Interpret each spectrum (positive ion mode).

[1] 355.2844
79.0544; 26.2 C6H7+ / 81.0700; 94.5 C6H9+ / 83.0856; 36.4 C6H11+ / 93.0699; 39.4 C7H9+ / 95.0855; 100.0 C7H11+ / 97.0648; 25.8 C6H9O+ / 97.1012; 41.0 C7H13+ / 105.0699; 22.6 C8H9+ / 107.0855; 36.2 C8H11+ / 109.1012; 71.4 C8H13+ / 119.0855; 31.9 C9H11+ / 121.1012; 47.7 / 123.1168; 41.6 C9H15+ / 125.0961; 24.5 C8H13O+ / 133.1012; 41.0 / 135.1168; 24.8 C10H15+ / 147.1168; 37.6 C11H15+ / 161.1325; 29.7 C12H17+ / 175.1481; 23.8 C13H19+ / 245.2262; 64.0 C18H29+ / 263.2366; 62.5 C18H31O+ (C3H8O3 lost) / 337.2733; 48.5 C21H37O3+ (H2O lost)
Call: C21H39O4+; most likely C21H38O4 as [M+H]+. No structure assigned. Confidence 0.94. Retention time: 297 s.

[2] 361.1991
81.0707; 1.2 C6H9+ / 105.0707; 1.0 C8H9+ / 107.0868; 0.9 / 109.1023; 1.2 / 119.0869; 0.8 / 145.1021; 0.6 C11H13+ / 206.1180; 1.2 / 223.1305; 1.6 C11H20NaO3+ / 235.1337; 1.0 C14H19O3+ / 265.1406; 3.7 C13H22NaO4+ (C6H8O lost) / 274.1194; 0.7 / 275.1617; 1.5 C15H24NaO3+ (C4H6O2 lost) / 291.1241; 0.9 / 343.1887; 2.4 C19H28NaO4+ (H2O lost) / 344.1861; 2.3 / 345.2092; 1.0 / 361.1986; 100.0 C19H30NaO5+ (precursor)
Call: C19H30NaO5+; most likely C19H30O5 as [M+Na]+. No structure assigned. Confidence 0.75. Retention time: 296 s.

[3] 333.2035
79.0544; 4.9 C6H7+ / 81.0700; 11.5 C6H9+ / 83.0856; 1.4 C6H11+ / 91.0542; 2.8 C7H7+ / 93.0699; 7.2 C7H9+ / 95.0855; 10.9 C7H11+ / 105.0699; 2.0 C8H9+ / 107.0855; 4.7 C8H11+ / 109.1011; 5.4 C8H13+ / 119.0855; 2.5 C9H11+ / 121.1012; 4.0 / 123.1168; 2.0 C9H15+ / 127.0389; 1.3 C6H7O3+ / 131.0855; 1.8 C10H11+ / 133.1011; 1.9 / 135.1167; 3.1 C10H15+ / 145.1011; 1.3 C11H13+ / 147.1167; 1.7 C11H15+ / 149.1326; 1.8 C11H17+ / 159.1168; 1.2 C12H15+ / 173.1325; 1.3 C13H17+ / 333.2032; 100.0 C18H30NaO4+ (precursor)
Call: Tentative composition C18H30NaO4+. Confidence 0.56. Retention time: 292 s.

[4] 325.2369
81.0700; 68.3 C6H9+ / 83.0856; 28.8 C6H11+ / 91.0542; 33.1 C7H7+ / 93.0699; 38.9 C7H9+ / 95.0491; 52.3 C6H7O+ / 95.0855; 53.4 C7H11+ / 105.0699; 41.3 C8H9+ / 107.0855; 59.0 C8H11+ / 109.1012; 76.4 C8H13+ / 119.0855; 31.9 C9H11+ / 121.1011; 31.9 / 125.0961; 28.0 C8H13O+ / 133.1012; 100.0 / 145.1012; 27.3 C11H13+ / 147.1168; 32.5 C11H15+ / 149.0961; 40.2 C10H13O+ / 151.1118; 52.4 C10H15O+ / 163.1117; 40.5 C11H15O+ / 223.1329; 56.0 C13H19O3+ / 275.2001; 88.4 C18H27O2+ (CH6O2 lost) / 293.2105; 50.1 C18H29O3+ (CH4O lost) / 310.3096; 28.3
Call: Tentatively the lipid FA 18:3;O2 methyl ester (C19H32O4, [M+H]+). Confidence 0.51. Retention time: 308 s.

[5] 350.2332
79.0544; 11.8 C6H7+ / 81.0700; 22.3 C6H9+ / 93.0699; 12.7 C7H9+ / 97.1012; 23.8 C7H13+ / 107.0855; 13.3 C8H11+ / 119.0855; 18.1 C9H11+ / 121.1011; 14.1 / 125.0960; 23.0 C8H13O+ / 138.1277; 22.5 C9H16N+ / 145.1011; 14.9 C11H13+ / 147.0804; 12.6 C10H11O+ / 152.1070; 16.3 C9H14NO+ / 180.1381; 12.1 C11H18NO+ / 208.1331; 19.9 C12H18NO2+ / 223.1329; 21.3 C13H19O3+ / 273.1841; 34.6 C18H25O2+ (C2H7NO2 lost) / 290.2108; 31.4 C18H28NO2+ (C2H4O2 lost) / 291.1996; 47.6 / 292.1977; 13.3 / 308.2211; 27.1 C18H30NO3+ (C2H2O lost) / 332.2217; 16.7 C20H30NO3+ (H2O lost) / 350.2343; 100.0 C20H32NO4+ (precursor)
Call: Composition C20H32NO4+; not identified further. Confidence 0.99. Retention time: 298 s.

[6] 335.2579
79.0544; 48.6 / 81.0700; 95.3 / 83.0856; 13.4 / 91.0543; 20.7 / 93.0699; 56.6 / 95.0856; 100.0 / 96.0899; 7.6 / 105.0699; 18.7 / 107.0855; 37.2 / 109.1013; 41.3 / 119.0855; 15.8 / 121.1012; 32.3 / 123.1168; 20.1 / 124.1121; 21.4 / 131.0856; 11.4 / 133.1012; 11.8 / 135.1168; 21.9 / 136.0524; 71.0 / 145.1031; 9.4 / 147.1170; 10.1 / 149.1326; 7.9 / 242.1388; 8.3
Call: By mass alone: 149.1326 C11H17+, 147.1170 C11H15+, 135.1168 C10H15+, 131.0856 C10H11+, 124.1121 C8H14N+, 123.1168 C9H15+, 119.0855 C9H11+, 109.1013 C8H13+, 107.0855 C8H11+, 105.0699 C8H9+, 95.0856 C7H11+, 93.0699 C7H9+, 91.0543 C7H7+, 83.0856 C6H11+, 81.0700 C6H9+, 79.0544 C6H7+. Often a marker: 91.0543 (benzyl or tropylium); isomers are possible. Retention time: 280 s.

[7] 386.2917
79.0544; 21.0 C6H7+ / 81.0699; 36.9 C6H9+ / 91.0541; 19.6 C7H7+ / 93.0700; 32.1 C7H9+ / 95.0856; 31.2 C7H11+ / 97.0648; 20.8 C6H9O+ / 97.1012; 22.7 C7H13+ / 105.0699; 37.8 C8H9+ / 107.0856; 52.7 C8H11+ / 119.0855; 23.8 C9H11+ / 121.1013; 20.4 / 125.0961; 36.2 C8H13O+ / 131.0856; 18.6 C10H11+ / 133.1012; 42.0 / 145.1011; 24.6 C11H13+ / 147.1172; 22.7 C11H15+ / 159.1173; 18.4 C12H15+ / 203.1276; 25.2 C10H19O4+ / 257.1899; 28.8 C18H25O+ / 275.2002; 100.0 C18H27O2+ / 289.2153; 49.8 C19H29O2+ (C2H11NO3 lost) / 307.2310; 24.2
Call: Tentative composition C21H40NO5+. This scan alone may not settle the call. Confidence 0.63. Retention time: 283 s.
Possible structures for C21H36O5 [M+NH4]+ (probability): Carboprost, CCCCCC(C)(O)C=CC1C(O)CC(O)C1CC=CCCCC(=O)O (14%); not listed (86%)

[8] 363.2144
81.0702; 0.8 C6H9+ / 93.0707; 0.5 C7H9+ / 105.0699; 2.1 C8H9+ / 122.0966; 1.3 / 137.0573; 3.4 C6H10NaO2+ / 145.1029; 0.7 / 163.1120; 0.7 C11H15O+ / 173.0979; 0.5 / 191.1094; 0.6 / 221.1182; 0.5 C13H17O3+ / 235.1305; 3.9 C12H20NaO3+ / 236.1370; 0.6 / 249.1461; 1.8 C13H22NaO3+ / 250.1504; 0.6 / 265.1435; 0.5 C15H21O4+ (C4H11NaO lost) / 344.2226; 1.8 / 345.2337; 1.1 / 363.2144; 100.0 C19H32NaO5+ (precursor)
Call: C19H32NaO5+; most likely C19H32O5 as [M+Na]+. No structure assigned. Confidence 0.86. Retention time: 285 s.

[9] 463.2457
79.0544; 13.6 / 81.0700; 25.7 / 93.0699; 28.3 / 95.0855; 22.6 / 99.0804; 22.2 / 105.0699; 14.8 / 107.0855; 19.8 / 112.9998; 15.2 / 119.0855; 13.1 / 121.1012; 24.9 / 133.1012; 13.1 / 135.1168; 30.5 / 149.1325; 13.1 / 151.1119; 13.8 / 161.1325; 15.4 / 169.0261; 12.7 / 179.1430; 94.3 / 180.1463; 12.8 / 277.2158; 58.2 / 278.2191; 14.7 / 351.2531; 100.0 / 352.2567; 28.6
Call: Formula candidates: C22H40O8P+, score 0.69. The first would be C22H39O8P as [M+H]+. If C22H40O8P+: main product ions: 351.2531 C21H35O4+, 277.2158 C18H29O2+, 179.1430 C12H19O+, 169.0261 C4H10O5P+, 161.1325 C12H17+, 151.1119 C10H15O+, 149.1325 C11H17+, 135.1168 C10H15+, 119.0855 C9H11+, 112.9998 CH6O4P+, 107.0855 C8H11+, 105.0699 C8H9+, 99.0804 C6H11O+, 95.0855 C7H11+, 93.0699 C7H9+, 81.0700 C6H9+, 79.0544 C6H7+. Retention time: 276 s.

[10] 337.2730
79.0544; 14.9 C6H7+ / 81.0701; 66.6 C6H9+ / 82.0733; 5.9 / 83.0857; 25.7 C6H11+ / 91.0543; 11.6 C7H7+ / 93.0699; 21.2 C7H9+ / 95.0856; 56.8 C7H11+ / 96.0888; 5.7 / 97.0648; 5.9 C6H9O+ / 97.1012; 15.0 C7H13+ / 105.0699; 10.0 C8H9+ / 107.0855; 16.0 C8H11+ / 109.1012; 27.3 C8H13+ / 119.0856; 10.9 C9H11+ / 121.1012; 15.1 / 123.1168; 13.0 C9H15+ / 133.1012; 13.9 / 135.1168; 8.8 C10H15+ / 147.1169; 7.9 C11H15+ / 161.1325; 6.4 C12H17+ / 227.0527; 6.1 / 337.2733; 100.0 C21H37O3+ (precursor)
Call: Tentatively the lipid MG 18:2 (C21H38O4, [M+H-H2O]+). Confidence 0.58. Retention time: 293 s.

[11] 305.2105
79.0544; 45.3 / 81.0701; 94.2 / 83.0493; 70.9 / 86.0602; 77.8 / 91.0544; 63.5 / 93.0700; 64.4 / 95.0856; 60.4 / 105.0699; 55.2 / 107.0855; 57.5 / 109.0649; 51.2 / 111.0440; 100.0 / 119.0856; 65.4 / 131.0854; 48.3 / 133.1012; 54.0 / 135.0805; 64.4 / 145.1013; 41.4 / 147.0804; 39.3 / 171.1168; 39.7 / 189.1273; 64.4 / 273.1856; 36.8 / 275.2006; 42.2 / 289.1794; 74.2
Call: Losses from the precursor: CH2O to 275.2006. By mass alone: 171.1168 C13H15+, 145.1013 C11H13+, 135.0805 C9H11O+, 131.0854 C10H11+, 119.0856 C9H11+, 111.0440 C6H7O2+, 109.0649 C7H9O+, 107.0855 C8H11+, 105.0699 C8H9+, 95.0856 C7H11+, 93.0700 C7H9+, 91.0544 C7H7+, 86.0602 C4H8NO+, 83.0493 C5H7O+, 81.0701 C6H9+, 79.0544 C6H7+. Often a marker: 91.0544 (benzyl or tropylium); isomers are possible. Retention time: 277 s.

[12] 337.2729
79.0544; 15.9 C6H7+ / 81.0700; 69.2 C6H9+ / 83.0856; 25.1 C6H11+ / 91.0542; 12.3 C7H7+ / 93.0699; 21.7 C7H9+ / 95.0855; 66.6 C7H11+ / 97.0648; 9.0 C6H9O+ / 97.1012; 17.5 C7H13+ / 105.0699; 11.1 C8H9+ / 107.0855; 15.9 C8H11+ / 109.1012; 34.8 C8H13+ / 119.0855; 12.7 C9H11+ / 121.1012; 17.1 / 123.1168; 17.4 C9H15+ / 133.1012; 15.1 / 135.1167; 9.7 C10H15+ / 137.1325; 7.0 C10H17+ / 147.1168; 9.7 C11H15+ / 161.1325; 7.9 C12H17+ / 233.1536; 8.1 / 263.2367; 9.3 C18H31O+ (C3H6O2 lost) / 337.2733; 100.0 C21H37O3+ (precursor)
Call: Tentatively the lipid MG 18:2 (C21H38O4, [M+H-H2O]+). Confidence 0.58. Retention time: 310 s.

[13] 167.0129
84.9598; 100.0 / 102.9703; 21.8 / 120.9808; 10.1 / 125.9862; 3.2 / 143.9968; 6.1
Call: Likely inorganic or metal-containing ion. Confidence 0.80. Retention time: 278 s.

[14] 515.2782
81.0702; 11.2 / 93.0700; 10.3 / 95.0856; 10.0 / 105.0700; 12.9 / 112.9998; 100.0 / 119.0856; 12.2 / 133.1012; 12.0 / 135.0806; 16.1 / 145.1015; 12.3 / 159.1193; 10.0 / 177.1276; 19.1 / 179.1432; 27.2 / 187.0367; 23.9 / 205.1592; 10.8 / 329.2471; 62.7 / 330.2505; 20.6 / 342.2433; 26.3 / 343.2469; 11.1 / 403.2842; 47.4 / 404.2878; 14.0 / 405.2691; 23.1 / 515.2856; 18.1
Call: By mass alone: 145.1015 C11H13+, 135.0806 C9H11O+, 119.0856 C9H11+, 105.0700 C8H9+, 95.0856 C7H11+, 93.0700 C7H9+, 81.0702 C6H9+. Retention time: 279 s.

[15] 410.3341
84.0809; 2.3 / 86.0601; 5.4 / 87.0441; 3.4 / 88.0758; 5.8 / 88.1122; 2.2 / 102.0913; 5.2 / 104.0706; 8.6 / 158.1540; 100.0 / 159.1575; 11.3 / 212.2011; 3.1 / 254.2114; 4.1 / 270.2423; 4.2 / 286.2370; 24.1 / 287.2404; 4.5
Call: By mass alone: 158.1540 C9H20NO+, 104.0706 C4H10NO2+, 102.0913 C5H12NO+, 88.0758 C4H10NO+, 86.0601 C4H8NO+. Retention time: 279 s.

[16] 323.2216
79.0545; 35.8 C6H7+ / 81.0700; 100.0 C6H9+ / 91.0542; 31.8 C7H7+ / 93.0699; 45.0 C7H9+ / 95.0492; 42.7 C6H7O+ / 95.0856; 44.3 C7H11+ / 97.1012; 42.0 C7H13+ / 105.0699; 36.2 C8H9+ / 107.0491; 35.2 C7H7O+ / 107.0855; 45.5 C8H11+ / 109.1012; 30.2 C8H13+ / 119.0855; 39.3 C9H11+ / 123.0804; 50.9 C8H11O+ / 125.0962; 50.6 C8H13O+ / 131.0856; 34.4 C10H11+ / 135.0805; 28.5 C9H11O+ / 137.0961; 29.7 C9H13O+ / 147.0805; 28.9 C10H11O+ / 163.1118; 55.1 C11H15O+ / 233.1536; 47.8 C15H21O2+ (C4H10O2 lost) / 273.1846; 52.9 C18H25O2+ (CH6O2 lost) / 291.1950; 91.2 C18H27O3+ (CH4O lost)
Call: Tentatively the lipid FA 18:4;O2 methyl ester (C19H30O4, [M+H]+). Confidence 0.67. Retention time: 281 s.

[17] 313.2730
81.0700; 16.9 C6H9+ / 83.0857; 15.4 C6H11+ / 85.1013; 24.2 C6H13+ / 86.1047; 2.0 / 89.0597; 4.3 / 95.0855; 28.1 C7H11+ / 96.0898; 2.5 / 97.1012; 8.8 C7H13+ / 99.1171; 1.4 C7H15+ / 103.0753; 4.2 C5H11O2+ / 109.1012; 14.5 C8H13+ / 110.1058; 1.7 / 111.1170; 2.7 C8H15+ / 117.0924; 1.5 / 121.1011; 1.2 / 123.1167; 7.1 C9H15+ / 137.1324; 2.5 C10H17+ / 151.1483; 1.3 C11H19+ / 239.2370; 4.4 C16H31O+ (C3H6O2 lost) / 257.2473; 8.5 C16H33O2+ (C3H4O lost) / 258.2507; 1.7 / 313.2731; 100.0 C19H37O3+ (precursor)
Call: Probably MG 16:0, C19H38O4, as [M+H-H2O]+. Confidence 0.76. Retention time: 307 s.

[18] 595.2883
79.0544; 10.1 C6H7+ / 81.0700; 23.3 C6H9+ / 83.0856; 3.6 / 91.0542; 4.6 C7H7+ / 93.0699; 13.6 C7H9+ / 95.0855; 22.6 C7H11+ / 98.9842; 3.5 / 105.0699; 4.8 C8H9+ / 107.0855; 8.9 C8H11+ / 109.1012; 11.5 C8H13+ / 119.0855; 4.0 C9H11+ / 121.1012; 9.5 / 123.1168; 4.0 / 131.0856; 2.7 / 133.1012; 4.1 / 135.1167; 6.0 C10H15+ / 147.1169; 3.4 / 149.1325; 3.3 / 261.2211; 2.8 / 335.2578; 100.0 C21H35O3+ / 336.2610; 26.8 / 447.3467; 2.8
Call: Probably LPI 18:3, C27H47O12P, as [M+H]+. Confidence 0.72. Retention time: 281 s.

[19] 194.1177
79.0544; 3.1 C6H7+ / 81.0700; 7.1 C6H9+ / 93.0699; 5.2 C7H9+ / 95.0491; 48.5 C6H7O+ (C5H9NO lost) / 95.0856; 2.5 / 107.0490; 4.7 C7H7O+ (C4H9NO lost) / 107.0856; 2.8 C8H11+ (C3H5NO2 lost) / 110.0602; 3.6 C6H8NO+ (C5H8O lost) / 113.9637; 13.2 / 121.0285; 4.0 C7H5O2+ (C4H11N lost) / 123.0804; 6.7 C8H11O+ (C3H5NO lost) / 131.9742; 5.8 / 135.0440; 52.1 C8H7O2+ (C3H9N lost) / 135.1165; 3.1 C10H15+ (CHNO2 lost) / 136.0473; 5.1 / 149.0596; 14.6 C9H9O2+ (C2H7N lost) / 150.0547; 10.3 C8H8NO2+ (C3H8 lost) / 166.0500; 5.4 / 167.0703; 70.1 / 168.0743; 4.3 / 178.0497; 14.2 / 194.1175; 100.0 C11H16NO2+ (precursor)
Call: C11H16NO2+; most likely C11H15NO2 as [M+H]+. No structure assigned. Confidence 0.74. Retention time: 294 s.

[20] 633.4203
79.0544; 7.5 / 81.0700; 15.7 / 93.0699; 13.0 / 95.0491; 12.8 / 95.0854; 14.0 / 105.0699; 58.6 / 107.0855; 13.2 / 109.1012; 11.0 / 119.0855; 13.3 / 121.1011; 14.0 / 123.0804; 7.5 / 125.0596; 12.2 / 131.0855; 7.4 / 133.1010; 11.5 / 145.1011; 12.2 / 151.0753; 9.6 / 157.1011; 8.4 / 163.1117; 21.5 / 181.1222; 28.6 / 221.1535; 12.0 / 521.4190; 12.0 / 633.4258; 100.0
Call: Formula candidates: C33H61O11+, score 0.78. The first would be C33H60O11 as [M+H]+. If C33H61O11+: main product ions: 521.4190 C32H57O5+, 221.1535 C14H21O2+, 181.1222 C11H17O2+, 163.1117 C11H15O+, 157.1011 C12H13+, 151.0753 C9H11O2+, 145.1011 C11H13+, 131.0855 C10H11+, 125.0596 C7H9O2+, 123.0804 C8H11O+, 119.0855 C9H11+, 109.1012 C8H13+, 107.0855 C8H11+, 105.0699 C8H9+, 95.0854 C7H11+, 95.0491 C6H7O+, 93.0699 C7H9+, 81.0700 C6H9+, 79.0544 C6H7+. Retention time: 310 s.

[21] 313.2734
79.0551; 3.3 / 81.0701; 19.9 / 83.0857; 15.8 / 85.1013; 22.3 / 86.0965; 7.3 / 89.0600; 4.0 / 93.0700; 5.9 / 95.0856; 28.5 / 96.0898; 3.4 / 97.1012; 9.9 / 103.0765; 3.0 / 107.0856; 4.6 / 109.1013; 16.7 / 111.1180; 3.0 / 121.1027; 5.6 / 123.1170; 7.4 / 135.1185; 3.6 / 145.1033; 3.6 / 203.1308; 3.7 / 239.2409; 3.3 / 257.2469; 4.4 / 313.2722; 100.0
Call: By mass alone: 123.1170 C9H15+, 109.1013 C8H13+, 107.0856 C8H11+, 97.1012 C7H13+, 95.0856 C7H11+, 93.0700 C7H9+, 89.0600 C4H9O2+, 86.0965 C5H12N+, 85.1013 C6H13+, 83.0857 C6H11+, 81.0701 C6H9+. Often a marker: 86.0965 (leucine or isoleucine immonium); isomers are possible. Retention time: 314 s.

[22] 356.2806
79.0544; 45.3 C6H7+ / 81.0700; 70.3 C6H9+ / 91.0541; 36.9 C7H7+ / 93.0700; 66.6 C7H9+ / 95.0492; 39.7 C6H7O+ / 95.0856; 44.9 C7H11+ / 97.0649; 100.0 C6H9O+ / 97.1012; 29.9 C7H13+ / 105.0700; 39.4 C8H9+ / 107.0855; 49.5 C8H11+ / 109.1011; 36.9 C8H13+ / 119.0870; 36.1 / 121.1013; 34.1 / 125.0962; 33.8 C8H13O+ / 131.0856; 38.9 C10H11+ / 133.1013; 68.0 / 135.1168; 49.7 C10H15+ / 145.1012; 32.6 C11H13+ / 151.1118; 28.8 C10H15O+ / 181.1248; 27.4 / 273.1841; 31.2 / 291.1948; 45.7
Call: Tentative composition C20H38NO4+. Confidence 0.72. Retention time: 282 s.

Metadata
Organism: Zea mays
Instrument: Q-Exactive
Preparation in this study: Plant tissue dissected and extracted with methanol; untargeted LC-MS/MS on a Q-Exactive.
Material: corn plant tissue
Treatment: untreated control
Extract: methanol
Data set: Corn-Bacillus Interaction V
